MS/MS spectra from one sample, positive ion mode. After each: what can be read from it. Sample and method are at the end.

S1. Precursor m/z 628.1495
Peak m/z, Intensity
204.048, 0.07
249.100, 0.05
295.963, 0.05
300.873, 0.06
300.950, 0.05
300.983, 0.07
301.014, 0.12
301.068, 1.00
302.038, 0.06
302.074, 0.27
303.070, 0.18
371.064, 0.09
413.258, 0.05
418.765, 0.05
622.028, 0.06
Candidate ion formulas, none certain: C26H30NO17+ 0.60. Under C26H30NO17+: fragment formulas: 371.064 C8H19O16+, 303.070 C12H15O9+, 302.038 C7H12NO12+, 301.068 C16H13O6+, 300.950 C2H5O17+, 204.048 C7H10NO6+. It comes off at 2.6 min.

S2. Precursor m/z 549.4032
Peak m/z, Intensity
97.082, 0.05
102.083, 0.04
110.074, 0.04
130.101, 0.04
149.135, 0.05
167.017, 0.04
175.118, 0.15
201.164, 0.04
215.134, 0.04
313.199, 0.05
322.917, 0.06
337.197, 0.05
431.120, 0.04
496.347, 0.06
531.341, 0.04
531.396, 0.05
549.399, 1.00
Composition C30H53N4O5+; not identified further. This scan alone may not settle the call. It comes off at 4.4 min.

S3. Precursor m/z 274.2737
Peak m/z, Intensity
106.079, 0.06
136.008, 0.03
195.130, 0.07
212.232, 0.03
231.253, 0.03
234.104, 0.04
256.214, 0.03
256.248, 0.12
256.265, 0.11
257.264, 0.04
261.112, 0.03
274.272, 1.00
Best ion formula, uncertain: C16H36NO2+. It comes off at 4.8 min.

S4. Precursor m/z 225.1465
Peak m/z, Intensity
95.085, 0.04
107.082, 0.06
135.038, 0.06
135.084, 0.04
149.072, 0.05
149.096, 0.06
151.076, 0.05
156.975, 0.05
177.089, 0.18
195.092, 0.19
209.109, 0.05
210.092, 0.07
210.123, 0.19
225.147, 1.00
Composition C13H21O3+; not identified further. This scan alone may not settle the call. It comes off at 4.8 min.

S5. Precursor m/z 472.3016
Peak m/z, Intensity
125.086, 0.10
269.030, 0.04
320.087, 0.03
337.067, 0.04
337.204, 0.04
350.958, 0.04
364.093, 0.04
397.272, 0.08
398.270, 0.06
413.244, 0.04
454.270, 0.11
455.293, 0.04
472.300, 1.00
Composition C26H43NNaO5+; not identified further. This scan alone may not settle the call. It comes off at 5.1 min.

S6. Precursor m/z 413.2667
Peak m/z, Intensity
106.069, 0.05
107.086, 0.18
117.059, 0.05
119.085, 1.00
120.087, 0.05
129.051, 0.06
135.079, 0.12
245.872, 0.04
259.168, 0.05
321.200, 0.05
Tentatively 7alpha-hydroxy-3-oxo-5beta-cholan-24-oate, CC(CCC(=O)O)C1CCC2C3C(O)CC4CC(=O)CCC4(C)C3CCC12C or a related isomer (C24H38O4, [M+Na]+). It comes off at 5.4 min.
Chance of each structure for C24H38O4 [M+Na]+: 7alpha-hydroxy-3-oxo-5beta-cholan-24-oate, CC(CCC(=O)O)C1CCC2C3C(O)CC4CC(=O)CCC4(C)C3CCC12C 26%; CC(CCC(=O)O)C1CCC2C3CC(=O)C4CC(O)CCC4(C)C3CCC12C 17%; Apocholic acid, CC(CCC(=O)O)C1CCC2=C3CCC4CC(O)CCC4(C)C3CC(O)C21C 13%; 3beta-Hydroxy-11-oxo-5beta-cholan-24-oic Acid, CC(CCC(=O)O)C1CCC2C3CCC4CC(O)CCC4(C)C3C(=O)CC12C 7%; not listed 37%
Fragment ions: 321.200 C17H30NaO4+ loss of C7H8; 135.079 C7H12NaO+; 129.051 C4H10NaO3+; 119.085 C9H11+; 107.086 C8H11+

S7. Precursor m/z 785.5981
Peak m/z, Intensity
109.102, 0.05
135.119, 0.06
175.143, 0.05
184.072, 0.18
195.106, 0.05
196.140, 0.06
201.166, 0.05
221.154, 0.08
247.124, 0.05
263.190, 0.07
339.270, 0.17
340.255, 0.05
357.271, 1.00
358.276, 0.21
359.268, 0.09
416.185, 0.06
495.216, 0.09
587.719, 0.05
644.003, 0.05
Composition C48H81O8+; not identified further. This scan alone may not settle the call. Some main peaks are unassigned, so the spectrum may be mixed. It comes off at 5.7 min.

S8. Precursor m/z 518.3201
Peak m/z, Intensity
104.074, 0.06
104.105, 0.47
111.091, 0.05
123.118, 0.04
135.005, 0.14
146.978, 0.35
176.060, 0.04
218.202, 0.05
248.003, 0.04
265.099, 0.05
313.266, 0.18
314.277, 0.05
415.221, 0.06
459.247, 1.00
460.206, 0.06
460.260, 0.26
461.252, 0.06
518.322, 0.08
A weak lead: LPC 16:0, C24H50NO7P, [M+Na]+. It comes off at 5.9 min.
Fragment ions: 518.322 C24H50NNaO7P+ precursor; 459.247 C21H41NaO7P+ loss of C3H9N; 415.221 C19H37NaO6P+; 123.118 C9H15+

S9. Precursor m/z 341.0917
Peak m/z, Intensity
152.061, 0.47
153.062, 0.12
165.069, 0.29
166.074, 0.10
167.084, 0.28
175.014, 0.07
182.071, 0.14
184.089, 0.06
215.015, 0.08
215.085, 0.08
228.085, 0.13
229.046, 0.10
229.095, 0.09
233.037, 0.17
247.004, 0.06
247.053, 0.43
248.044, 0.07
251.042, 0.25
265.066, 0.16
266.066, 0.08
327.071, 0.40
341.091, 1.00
Best ion formula, uncertain: C19H18O4P+. It comes off at 6.2 min.

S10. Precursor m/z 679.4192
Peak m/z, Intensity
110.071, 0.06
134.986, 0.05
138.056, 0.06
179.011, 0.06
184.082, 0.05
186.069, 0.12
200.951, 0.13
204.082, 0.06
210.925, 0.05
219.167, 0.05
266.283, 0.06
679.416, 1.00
Best ion formula, uncertain: C39H60NaO8+. This scan alone may not settle the call. It comes off at 7.4 min.

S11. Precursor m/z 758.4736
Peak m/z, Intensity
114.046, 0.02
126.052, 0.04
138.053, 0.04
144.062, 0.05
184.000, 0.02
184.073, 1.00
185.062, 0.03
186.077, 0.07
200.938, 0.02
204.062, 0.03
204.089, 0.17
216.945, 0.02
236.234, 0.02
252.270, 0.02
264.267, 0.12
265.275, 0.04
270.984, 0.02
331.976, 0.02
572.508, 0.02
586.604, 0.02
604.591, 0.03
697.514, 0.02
Best ion formula, uncertain: C43H69NO8P+. It comes off at 7.7 min.
Fragment ions: 264.267 C18H34N+; 184.073 C5H15NO4P+

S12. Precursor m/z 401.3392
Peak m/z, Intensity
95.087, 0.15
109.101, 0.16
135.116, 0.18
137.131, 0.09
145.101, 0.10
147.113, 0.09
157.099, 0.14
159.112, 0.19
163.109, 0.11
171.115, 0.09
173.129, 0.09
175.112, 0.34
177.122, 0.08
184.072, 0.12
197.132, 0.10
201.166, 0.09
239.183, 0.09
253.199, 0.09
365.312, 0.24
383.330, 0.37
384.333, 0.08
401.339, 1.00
Mass differences fit H2O to 383.330. Fragments with one fitting formula: 95.087 C7H11+. It comes off at 8.0 min.

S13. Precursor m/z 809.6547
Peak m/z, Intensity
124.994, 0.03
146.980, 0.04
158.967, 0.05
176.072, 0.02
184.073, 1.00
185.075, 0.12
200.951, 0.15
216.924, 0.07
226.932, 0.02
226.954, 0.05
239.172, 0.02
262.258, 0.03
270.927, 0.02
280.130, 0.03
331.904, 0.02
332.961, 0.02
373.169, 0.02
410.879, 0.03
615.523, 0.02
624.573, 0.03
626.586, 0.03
Probably SM 42:4;O2, C47H89N2O6P, as [M+H]+. This scan alone may not settle the call. It comes off at 8.4 min.
Fragment ions: 184.073 C5H15NO4P+

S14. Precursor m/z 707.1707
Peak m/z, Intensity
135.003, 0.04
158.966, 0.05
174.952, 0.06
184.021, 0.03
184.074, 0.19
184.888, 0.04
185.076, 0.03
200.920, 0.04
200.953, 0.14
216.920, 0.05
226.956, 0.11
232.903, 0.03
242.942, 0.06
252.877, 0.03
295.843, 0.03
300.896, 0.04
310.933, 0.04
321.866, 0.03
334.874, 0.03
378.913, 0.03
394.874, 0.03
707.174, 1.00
Reads as siloxane background ion. This scan alone may not settle the call. It comes off at 8.6 min.

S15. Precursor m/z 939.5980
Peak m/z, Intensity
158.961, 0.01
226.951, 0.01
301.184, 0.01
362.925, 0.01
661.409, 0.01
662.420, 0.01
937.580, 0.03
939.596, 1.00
Best ion formula, uncertain: C51H88O13P+. This scan alone may not settle the call. It comes off at 8.6 min.

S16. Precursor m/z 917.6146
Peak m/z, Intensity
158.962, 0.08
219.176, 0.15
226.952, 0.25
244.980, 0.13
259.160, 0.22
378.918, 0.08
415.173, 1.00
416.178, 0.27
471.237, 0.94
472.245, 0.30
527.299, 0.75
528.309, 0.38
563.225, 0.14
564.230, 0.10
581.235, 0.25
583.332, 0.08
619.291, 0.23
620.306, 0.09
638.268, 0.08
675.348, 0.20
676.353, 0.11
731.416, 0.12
Best ion formula, uncertain: C56H85O10+. It comes off at 8.6 min.
Chance of each structure for C56H84O10 [M+H]+: CC(C)(C)c1cc(CCC(=O)OCC(CO)(COC(=O)CCc2cc(C(C)(C)C)c(O)c(C(C)(C)C)c2)COC(=O)CCc2cc(C(C)(C)C)c(O)c(C(C)(C)C)c2)cc(C(C)(C)C)c1O 41%; not listed 59%
Fragment ions: 731.416 C44H59O9+; 675.348 C40H51O9+; 619.291 C36H43O9+; 581.235 C32H37O10+; 563.225 C32H35O9+; 527.299 C31H43O7+; 471.237 C27H35O7+; 415.173 C23H27O7+; 219.176 C15H23O+

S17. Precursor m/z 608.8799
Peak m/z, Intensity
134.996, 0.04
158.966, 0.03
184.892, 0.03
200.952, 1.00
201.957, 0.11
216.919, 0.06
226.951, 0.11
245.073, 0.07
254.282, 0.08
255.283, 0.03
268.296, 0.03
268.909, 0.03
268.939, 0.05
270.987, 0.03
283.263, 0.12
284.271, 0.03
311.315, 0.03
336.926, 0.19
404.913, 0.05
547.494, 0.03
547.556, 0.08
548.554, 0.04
Reads as inorganic or metal-containing ion. It comes off at 8.8 min.

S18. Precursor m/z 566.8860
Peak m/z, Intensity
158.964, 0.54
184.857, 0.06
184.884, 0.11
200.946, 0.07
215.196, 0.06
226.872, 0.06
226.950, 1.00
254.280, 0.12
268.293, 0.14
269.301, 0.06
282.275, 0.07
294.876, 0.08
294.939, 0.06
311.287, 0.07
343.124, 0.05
Reads as inorganic or metal-containing ion. It comes off at 8.9 min.

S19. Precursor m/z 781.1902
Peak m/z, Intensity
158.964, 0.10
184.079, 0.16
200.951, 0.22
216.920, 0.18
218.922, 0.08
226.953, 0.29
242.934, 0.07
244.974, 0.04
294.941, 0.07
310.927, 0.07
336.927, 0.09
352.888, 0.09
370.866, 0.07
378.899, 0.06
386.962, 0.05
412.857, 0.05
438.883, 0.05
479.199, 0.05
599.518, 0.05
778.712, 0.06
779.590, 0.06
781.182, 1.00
Reads as siloxane background ion. This scan alone may not settle the call. It comes off at 9.0 min.

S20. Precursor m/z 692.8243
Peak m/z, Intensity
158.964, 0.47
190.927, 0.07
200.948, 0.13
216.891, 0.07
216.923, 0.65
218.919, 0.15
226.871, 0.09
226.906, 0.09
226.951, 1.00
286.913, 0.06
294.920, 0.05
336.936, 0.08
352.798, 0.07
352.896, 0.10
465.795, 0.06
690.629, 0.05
Reads as inorganic or metal-containing ion. It comes off at 9.1 min.

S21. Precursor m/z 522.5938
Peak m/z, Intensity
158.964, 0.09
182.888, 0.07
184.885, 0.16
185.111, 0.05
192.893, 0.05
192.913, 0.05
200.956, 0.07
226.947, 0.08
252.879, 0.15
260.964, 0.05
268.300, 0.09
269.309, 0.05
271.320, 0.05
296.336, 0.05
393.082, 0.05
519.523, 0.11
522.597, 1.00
Composition C36H76N+; not identified further. This scan alone may not settle the call. It comes off at 9.1 min.

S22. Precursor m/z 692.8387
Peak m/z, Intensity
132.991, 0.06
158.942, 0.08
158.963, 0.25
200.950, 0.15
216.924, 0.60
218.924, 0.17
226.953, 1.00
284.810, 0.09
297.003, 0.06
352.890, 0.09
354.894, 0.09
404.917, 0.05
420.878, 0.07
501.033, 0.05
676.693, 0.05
Reads as inorganic or metal-containing ion. It comes off at 9.1 min.

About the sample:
Source given for the study: animalia
MS platform: maXis
Preparation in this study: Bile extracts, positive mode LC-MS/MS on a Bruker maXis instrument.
Material: bile
Method: positive mode LC-MS/MS, maXis
Title: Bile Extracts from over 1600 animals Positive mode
